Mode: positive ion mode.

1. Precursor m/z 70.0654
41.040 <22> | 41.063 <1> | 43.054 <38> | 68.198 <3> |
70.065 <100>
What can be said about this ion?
Composition C4H8N+; not identified further.
Peak assignments: 43.054 = C3H7+ (HCN lost) | 70.065 = C4H8N+ (precursor)

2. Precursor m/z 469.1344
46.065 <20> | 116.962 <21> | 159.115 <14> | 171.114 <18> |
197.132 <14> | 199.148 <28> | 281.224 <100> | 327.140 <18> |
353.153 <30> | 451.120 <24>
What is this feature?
Small ions: 46.065 C2H8N+. Formula: undetermined. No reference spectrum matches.

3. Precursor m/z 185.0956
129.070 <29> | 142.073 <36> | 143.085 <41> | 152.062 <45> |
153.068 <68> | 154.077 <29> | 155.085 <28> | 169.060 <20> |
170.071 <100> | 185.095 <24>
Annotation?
Likely formula C13H12O ([M+H]+, ion C13H13O+).

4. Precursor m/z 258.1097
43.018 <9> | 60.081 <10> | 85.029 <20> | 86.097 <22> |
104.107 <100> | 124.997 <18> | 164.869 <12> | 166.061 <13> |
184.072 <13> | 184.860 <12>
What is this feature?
Best ion formula, uncertain: C8H21NO6P+. Likely class: Glycerophospholipids.
Peak assignments: 43.018 = C2H3O+ | 60.081 = C3H10N+ | 85.029 = C4H5O2+ | 86.097 = C5H12N+ | 104.107 = C5H14NO+

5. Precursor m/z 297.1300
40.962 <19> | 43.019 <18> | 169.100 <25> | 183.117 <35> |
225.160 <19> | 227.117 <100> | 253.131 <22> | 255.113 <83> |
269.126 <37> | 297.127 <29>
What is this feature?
Formula: undetermined. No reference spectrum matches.

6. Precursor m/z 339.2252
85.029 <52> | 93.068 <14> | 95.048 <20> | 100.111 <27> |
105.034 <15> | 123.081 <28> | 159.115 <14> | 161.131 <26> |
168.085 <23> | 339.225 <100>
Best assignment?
Small ions: 123.081 C8H11O+, 100.111 C6H14N+, 85.029 C4H5O2+. Formula: undetermined. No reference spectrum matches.

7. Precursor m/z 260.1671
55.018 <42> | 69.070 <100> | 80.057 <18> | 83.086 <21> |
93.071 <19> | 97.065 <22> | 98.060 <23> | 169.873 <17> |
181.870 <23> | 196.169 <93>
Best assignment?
Small ions: 98.060 C5H8NO+, 97.065 C6H9O+, 83.086 C6H11+, 69.070 C5H9+, 55.018 C3H3O+. Tentative formulas, best first: C13H26NO2S+ 0.43. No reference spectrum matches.

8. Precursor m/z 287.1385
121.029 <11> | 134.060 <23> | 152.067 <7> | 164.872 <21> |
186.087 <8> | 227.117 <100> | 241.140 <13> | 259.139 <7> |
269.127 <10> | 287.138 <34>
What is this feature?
Likely formula C16H18N2O3 ([M+H]+, ion C16H19N2O3+).
Peak assignments: 121.029 = C7H5O2+ | 134.060 = C8H8NO+ | 227.117 = C14H15N2O+ (C2H4O2 lost) | 269.127 = C16H17N2O2+ (H2O lost) | 287.138 = C16H19N2O3+ (precursor)

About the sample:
Source: Homo sapiens
Mass spectrometer: 6545 Q-TOF LC/MS
Data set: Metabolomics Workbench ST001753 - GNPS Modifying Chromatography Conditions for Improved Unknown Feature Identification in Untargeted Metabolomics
